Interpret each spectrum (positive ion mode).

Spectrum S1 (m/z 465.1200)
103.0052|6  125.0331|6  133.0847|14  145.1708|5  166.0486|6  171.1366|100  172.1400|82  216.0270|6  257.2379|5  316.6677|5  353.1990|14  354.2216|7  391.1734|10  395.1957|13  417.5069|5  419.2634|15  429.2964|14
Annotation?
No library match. No confident formula. Fragments with one fitting formula: 171.1366 C10H19O2+, 133.0847 C6H13O3+, 125.0331 C5H5N2O2+. RT = 1100 s

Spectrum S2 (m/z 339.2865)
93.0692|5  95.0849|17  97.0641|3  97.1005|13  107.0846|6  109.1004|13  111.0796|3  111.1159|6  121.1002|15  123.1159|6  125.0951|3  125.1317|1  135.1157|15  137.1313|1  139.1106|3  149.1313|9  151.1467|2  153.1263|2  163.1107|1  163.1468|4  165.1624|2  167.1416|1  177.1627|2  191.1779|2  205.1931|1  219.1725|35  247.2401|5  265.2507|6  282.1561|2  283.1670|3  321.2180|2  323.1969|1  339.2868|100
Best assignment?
Ion formula C21H39O3+; adduct and structure open. RT = 1091 s

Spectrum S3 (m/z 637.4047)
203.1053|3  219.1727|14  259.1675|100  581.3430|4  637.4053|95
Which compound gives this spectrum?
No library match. Ranked ion formulas (unconfirmed): C39H57O7+, score 0.86. The first would be C39H56O7 as [M+H]+. RT = 1139 s

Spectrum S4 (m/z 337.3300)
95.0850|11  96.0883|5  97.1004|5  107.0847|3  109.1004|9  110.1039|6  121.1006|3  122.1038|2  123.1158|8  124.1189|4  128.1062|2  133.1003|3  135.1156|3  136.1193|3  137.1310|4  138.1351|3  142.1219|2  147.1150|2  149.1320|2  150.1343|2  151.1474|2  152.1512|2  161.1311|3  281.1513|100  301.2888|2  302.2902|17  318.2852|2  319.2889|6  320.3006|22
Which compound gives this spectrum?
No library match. No confident formula. Fragments with one fitting formula: 123.1158 C9H15+, 109.1004 C8H13+, 95.0850 C7H11+. RT = 1124 s

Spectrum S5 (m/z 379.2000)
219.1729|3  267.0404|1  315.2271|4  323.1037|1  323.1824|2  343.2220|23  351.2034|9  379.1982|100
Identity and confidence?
Tentative composition C20H33ClNaO3+. RT = 1141 s

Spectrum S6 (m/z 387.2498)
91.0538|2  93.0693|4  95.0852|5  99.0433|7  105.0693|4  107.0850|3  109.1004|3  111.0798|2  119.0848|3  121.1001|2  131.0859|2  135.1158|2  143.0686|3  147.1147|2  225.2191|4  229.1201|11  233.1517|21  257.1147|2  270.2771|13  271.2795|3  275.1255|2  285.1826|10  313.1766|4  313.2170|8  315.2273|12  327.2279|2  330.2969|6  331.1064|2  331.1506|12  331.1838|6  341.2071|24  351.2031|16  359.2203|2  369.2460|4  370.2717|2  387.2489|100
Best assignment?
Likely formula C24H34O4 ([M+H]+, ion C24H35O4+). RT = 1140 s

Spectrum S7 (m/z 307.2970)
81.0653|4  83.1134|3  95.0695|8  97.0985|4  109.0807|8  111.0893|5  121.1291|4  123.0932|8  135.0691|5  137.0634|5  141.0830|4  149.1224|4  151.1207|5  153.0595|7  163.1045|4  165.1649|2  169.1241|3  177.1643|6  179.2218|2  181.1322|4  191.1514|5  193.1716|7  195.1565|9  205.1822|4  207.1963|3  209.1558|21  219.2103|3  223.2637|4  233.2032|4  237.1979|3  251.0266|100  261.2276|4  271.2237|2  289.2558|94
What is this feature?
Ion formula C21H39O+; adduct and structure open. This scan alone may not settle the call. Much of the strong signal is not assigned to this ion. RT = 1131 s

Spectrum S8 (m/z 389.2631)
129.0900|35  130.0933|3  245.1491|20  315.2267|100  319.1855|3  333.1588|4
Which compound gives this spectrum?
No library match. Ranked ion formulas (unconfirmed): C22H38NaO4+, score 0.18. Fragments with one fitting formula: 129.0900 C7H13O2+. RT = 1087 s

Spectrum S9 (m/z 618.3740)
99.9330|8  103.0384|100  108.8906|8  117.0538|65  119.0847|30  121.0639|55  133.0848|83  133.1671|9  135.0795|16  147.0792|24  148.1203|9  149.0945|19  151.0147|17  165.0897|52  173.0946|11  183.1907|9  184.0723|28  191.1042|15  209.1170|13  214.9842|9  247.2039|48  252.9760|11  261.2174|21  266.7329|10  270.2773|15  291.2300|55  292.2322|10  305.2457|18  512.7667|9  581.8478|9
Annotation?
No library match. No confident formula. Fragments with one fitting formula: 133.0848 C6H13O3+, 117.0538 C5H9O3+, 103.0384 C4H7O3+. Often a marker: 133.0848 (polyethylene glycol unit); isomers are possible. RT = 1099 s

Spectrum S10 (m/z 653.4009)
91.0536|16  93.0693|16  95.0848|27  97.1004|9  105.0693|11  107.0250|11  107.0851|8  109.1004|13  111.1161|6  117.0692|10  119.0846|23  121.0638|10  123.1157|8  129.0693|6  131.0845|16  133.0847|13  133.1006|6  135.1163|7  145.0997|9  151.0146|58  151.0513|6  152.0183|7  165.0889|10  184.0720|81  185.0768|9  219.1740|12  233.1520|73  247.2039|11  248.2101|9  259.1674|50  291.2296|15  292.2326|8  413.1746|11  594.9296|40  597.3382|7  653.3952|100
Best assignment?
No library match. No confident formula. Fragments with one fitting formula: 119.0846 C9H11+, 95.0848 C7H11+, 93.0693 C7H9+. RT = 1118 s

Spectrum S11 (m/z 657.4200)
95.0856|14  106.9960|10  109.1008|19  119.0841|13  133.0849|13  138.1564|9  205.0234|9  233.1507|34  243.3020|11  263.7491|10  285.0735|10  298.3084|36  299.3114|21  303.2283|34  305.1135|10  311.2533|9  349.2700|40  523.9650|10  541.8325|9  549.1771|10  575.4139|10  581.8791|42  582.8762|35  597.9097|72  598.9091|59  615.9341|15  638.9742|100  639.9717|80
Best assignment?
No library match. No confident formula. Fragments with one fitting formula: 133.0849 C6H13O3+, 119.0841 C9H11+, 109.1008 C8H13+. RT = 1145 s

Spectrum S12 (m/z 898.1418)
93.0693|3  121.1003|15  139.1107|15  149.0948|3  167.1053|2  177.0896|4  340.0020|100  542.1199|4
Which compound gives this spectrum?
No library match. No confident formula. Fragments with one fitting formula: 139.1107 C9H15O+, 121.1003 C9H13+. RT = 1137 s

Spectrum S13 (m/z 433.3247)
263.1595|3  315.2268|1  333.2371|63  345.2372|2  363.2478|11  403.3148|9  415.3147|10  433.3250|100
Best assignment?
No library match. Ranked ion formulas (unconfirmed): C22H45N2O6+, score 0.33; C25H46NaO4+, score 0.29. Losses from the precursor: H2O to 415.3147, CH2O to 403.3148. RT = 1143 s

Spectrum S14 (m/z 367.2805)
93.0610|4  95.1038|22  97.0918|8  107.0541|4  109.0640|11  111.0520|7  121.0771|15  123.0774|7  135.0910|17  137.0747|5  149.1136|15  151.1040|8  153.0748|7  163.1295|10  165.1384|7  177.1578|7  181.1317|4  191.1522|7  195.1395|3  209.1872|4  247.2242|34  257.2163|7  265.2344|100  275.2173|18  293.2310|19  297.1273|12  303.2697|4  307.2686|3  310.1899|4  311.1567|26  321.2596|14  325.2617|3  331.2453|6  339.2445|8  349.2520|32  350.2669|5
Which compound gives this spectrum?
Ion formula C22H39O4+; adduct and structure open. This scan alone may not settle the call. Much of the strong signal is not assigned to this ion. RT = 1126 s

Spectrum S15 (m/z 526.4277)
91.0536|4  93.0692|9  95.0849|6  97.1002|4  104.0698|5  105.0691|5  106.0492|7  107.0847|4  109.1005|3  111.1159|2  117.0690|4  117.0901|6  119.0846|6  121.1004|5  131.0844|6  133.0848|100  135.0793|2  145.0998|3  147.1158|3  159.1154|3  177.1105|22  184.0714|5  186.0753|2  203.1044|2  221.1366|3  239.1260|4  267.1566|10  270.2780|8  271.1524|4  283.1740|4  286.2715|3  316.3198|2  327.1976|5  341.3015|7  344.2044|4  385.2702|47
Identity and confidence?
Likely formula C27H56O8 ([M+NH4]+, ion C27H60NO8+). This scan alone may not settle the call. RT = 1134 s.
Possible structures for C27H56O8 [M+NH4]+ (probability): CCCCCCCCCCCCCOCCOCCOCCOCCOCCOCCOCCO: 0.19 | CC(C)CCCCCCCCCCOCCOCCOCCOCCOCCOCCOCCO: 0.12 | not listed: 0.69

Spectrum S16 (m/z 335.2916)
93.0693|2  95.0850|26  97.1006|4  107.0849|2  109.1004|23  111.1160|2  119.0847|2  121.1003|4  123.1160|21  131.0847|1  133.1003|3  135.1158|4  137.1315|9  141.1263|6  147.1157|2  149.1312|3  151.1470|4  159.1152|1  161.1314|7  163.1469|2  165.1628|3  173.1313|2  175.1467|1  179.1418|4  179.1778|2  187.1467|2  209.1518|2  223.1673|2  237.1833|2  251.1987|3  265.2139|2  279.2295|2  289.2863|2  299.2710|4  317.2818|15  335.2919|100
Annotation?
Likely formula C22H38O2 ([M+H]+, ion C22H39O2+). RT = 1121 s

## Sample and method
Source: Homo sapiens
Acquired on: LTQ Orbitrap Velos
Preparation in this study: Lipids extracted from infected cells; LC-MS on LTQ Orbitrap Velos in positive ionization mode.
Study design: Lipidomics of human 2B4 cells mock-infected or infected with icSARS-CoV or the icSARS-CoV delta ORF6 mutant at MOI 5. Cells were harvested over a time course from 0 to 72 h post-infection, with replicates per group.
Time: 24 h post-infection
Material: cells
Treatment: icSARS-CoV delta ORF6 mutant infection
Dose: MOI 5
Method: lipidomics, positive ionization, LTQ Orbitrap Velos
Strain: 2B4
Study: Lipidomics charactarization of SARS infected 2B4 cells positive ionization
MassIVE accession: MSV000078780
